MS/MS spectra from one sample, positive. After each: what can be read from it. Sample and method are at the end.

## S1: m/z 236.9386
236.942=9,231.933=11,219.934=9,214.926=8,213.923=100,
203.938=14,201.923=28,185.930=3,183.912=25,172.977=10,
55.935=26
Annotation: Likely inorganic or metal-containing ion. RT = 185 s

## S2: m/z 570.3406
412.215=3,185.079=4,184.073=100 (C5H15NO4P+),125.001=7 (C2H6O4P+),105.111=4,
104.107=84 (C5H14NO+),86.096=18 (C5H12N+),70.066=8 (C4H8N+),60.081=4 (C3H10N+)
Annotation: A weak lead: LPC 18:1;O3, C26H52NO10P, [M+H]+. RT = 188 s

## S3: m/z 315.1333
298.132=7,297.122=26 (C17H17N2O3+),288.146=9,287.138=45 (C16H19N2O3+),270.135=10,
269.128=46 (C16H17N2O2+),256.119=8,255.112=53 (C15H15N2O2+),253.138=8,228.121=20,
227.118=100 (C14H15N2O+),188.070=20 (C11H10NO2+),146.062=10,134.061=4
Annotation: Ion C17H19N2O4+, likely [M+H]+ of C17H18N2O4; structure open. Likely class: Tetrapyrroles and derivatives. RT = 188 s.
Chance of each structure for C17H18N2O4 [M+H]+: C=CC1=C(C)C(=O)NC1=Cc1[nH]c(C=O)c(CCC(=O)O)c1C, p=27%; C=CC1=C(C)C(=Cc2[nH]c(C=O)c(CCC(=O)O)c2C)NC1=O, p=6%; none of these, p=67%

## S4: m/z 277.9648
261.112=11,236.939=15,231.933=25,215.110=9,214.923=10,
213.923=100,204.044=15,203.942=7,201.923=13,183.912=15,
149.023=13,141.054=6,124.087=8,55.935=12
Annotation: Likely inorganic or metal-containing ion. RT = 189 s

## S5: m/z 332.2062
332.206=45 (C16H30NO6+ precursor),315.137=3,283.111=3,256.159=20,144.103=4,
125.117=10,124.112=100 (C8H14N+),123.117=18 (C9H15+),118.086=97 (C5H12NO2+),115.040=3,
85.029=16 (C4H5O2+),81.071=4,56.050=29 (C3H6N+)
Annotation: Ion C16H30NO6+, likely [M+H]+ of C16H29NO6; structure open. RT = 189 s

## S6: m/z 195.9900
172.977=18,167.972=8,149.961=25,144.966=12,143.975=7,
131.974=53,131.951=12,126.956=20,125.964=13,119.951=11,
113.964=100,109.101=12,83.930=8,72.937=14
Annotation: Likely inorganic or metal-containing ion. RT = 192 s

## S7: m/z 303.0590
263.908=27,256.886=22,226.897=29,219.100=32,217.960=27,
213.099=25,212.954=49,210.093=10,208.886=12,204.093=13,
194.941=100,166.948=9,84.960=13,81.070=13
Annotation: Likely inorganic or metal-containing ion. RT = 193 s

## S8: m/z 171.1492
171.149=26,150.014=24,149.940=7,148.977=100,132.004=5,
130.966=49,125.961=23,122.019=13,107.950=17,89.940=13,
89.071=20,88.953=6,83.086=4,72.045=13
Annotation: Ion formula probably C9H19N2O+. Much of the strong signal is not assigned to this ion. RT = 193 s

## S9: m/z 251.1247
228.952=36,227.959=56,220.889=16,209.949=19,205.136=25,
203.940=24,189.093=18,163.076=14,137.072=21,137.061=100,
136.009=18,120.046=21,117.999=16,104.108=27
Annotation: Fragments with one fitting formula: 104.108 C5H14NO+. RT = 193 s

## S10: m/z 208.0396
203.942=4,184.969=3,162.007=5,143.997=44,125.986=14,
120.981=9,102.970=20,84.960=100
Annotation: Probably not a sample metabolite as such: calcium adduct ion, CaC7H10N3O2+. RT = 195 s

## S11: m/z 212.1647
212.164=78 (C12H22NO2+ precursor),195.140=31,172.977=38,168.141=45,166.159=54 (C11H20N+),
149.940=100,149.133=87 (C11H17+),137.096=56 (C9H13O+),121.103=36,93.070=36 (C7H9+),
88.953=38,88.076=85 (C4H10NO+),83.086=43 (C6H11+),69.071=30 (C5H9+)
Annotation: Composition C12H22NO2+; not identified further. RT = 197 s.
Chance of each structure for C12H21NO2 [M+H]+: azacyclotridecane-2,13-dione, O=C1CCCCCCCCCCC(=O)N1, p=10%; none of these, p=90%

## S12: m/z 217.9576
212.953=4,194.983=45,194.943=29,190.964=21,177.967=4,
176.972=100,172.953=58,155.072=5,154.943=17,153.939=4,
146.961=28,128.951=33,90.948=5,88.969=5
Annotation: Likely inorganic or metal-containing ion. RT = 197 s

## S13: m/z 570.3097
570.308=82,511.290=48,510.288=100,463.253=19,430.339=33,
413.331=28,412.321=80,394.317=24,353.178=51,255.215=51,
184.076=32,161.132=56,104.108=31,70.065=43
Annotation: Neutral losses: C2H4O2 to 510.288. Fragments with one fitting formula: 161.132 C12H17+, 104.108 C5H14NO+, 70.065 C4H8N+. RT = 199 s

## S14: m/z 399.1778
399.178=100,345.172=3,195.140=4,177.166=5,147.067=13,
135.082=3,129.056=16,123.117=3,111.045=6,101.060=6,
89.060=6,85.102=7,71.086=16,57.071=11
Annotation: Fragments with one fitting formula: 123.117 C9H15+, 111.045 C6H7O2+, 89.060 C4H9O2+, 85.102 C6H13+, 71.086 C5H11+, 57.071 C4H9+. RT = 201 s

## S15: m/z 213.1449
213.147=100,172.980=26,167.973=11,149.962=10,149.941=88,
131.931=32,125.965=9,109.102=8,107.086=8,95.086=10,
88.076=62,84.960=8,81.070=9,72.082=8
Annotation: Fragments with one fitting formula: 107.086 C8H11+. RT = 202 s

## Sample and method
Organism: Homo sapiens
Instrument: Q Exactive
Preparation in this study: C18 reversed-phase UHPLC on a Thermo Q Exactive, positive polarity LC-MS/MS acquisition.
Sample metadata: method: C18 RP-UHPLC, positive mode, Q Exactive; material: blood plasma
Title: ONR HumanStudy
Keywords: Sleep
Accession: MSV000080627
